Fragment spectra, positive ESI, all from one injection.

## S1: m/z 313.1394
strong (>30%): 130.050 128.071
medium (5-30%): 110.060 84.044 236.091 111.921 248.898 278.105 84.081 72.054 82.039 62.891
Best ion formula, uncertain: C14H21N2O6+. Eluted at 142 s.
Annotated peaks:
  84.044: C4H6NO+
  84.081: C5H10N+
  110.060: C6H8NO+
  128.071: C6H10NO2+ loss of C8H11NO4
  130.050: C5H8NO3+ loss of C9H13NO3
  236.091: C12H14NO4+ loss of C2H7NO2

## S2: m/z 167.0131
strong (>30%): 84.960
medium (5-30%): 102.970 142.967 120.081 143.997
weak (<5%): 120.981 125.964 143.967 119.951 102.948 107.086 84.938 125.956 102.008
Reads as calcium adduct ion (CaC5H7N2O2+). Eluted at 143 s.

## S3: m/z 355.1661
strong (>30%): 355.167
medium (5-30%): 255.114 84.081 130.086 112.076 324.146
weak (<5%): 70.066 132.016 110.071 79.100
By mass alone: 130.086 C6H12NO2+, 112.076 C6H10NO+, 110.071 C5H8N3+, 84.081 C5H10N+, 70.066 C4H8N+. Candidate ion formulas, none certain: C20H23N2O4+ (score 0.37, explains 84%). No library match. Eluted at 144 s.

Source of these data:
Species: Rattus norvegicus
Acquired on: Q Exactive
Extract: 50% MeOH
Method: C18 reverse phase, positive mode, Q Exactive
Material: cecum
Setting: site MI
Title: CMI - SEED - Cecum Metabolomics
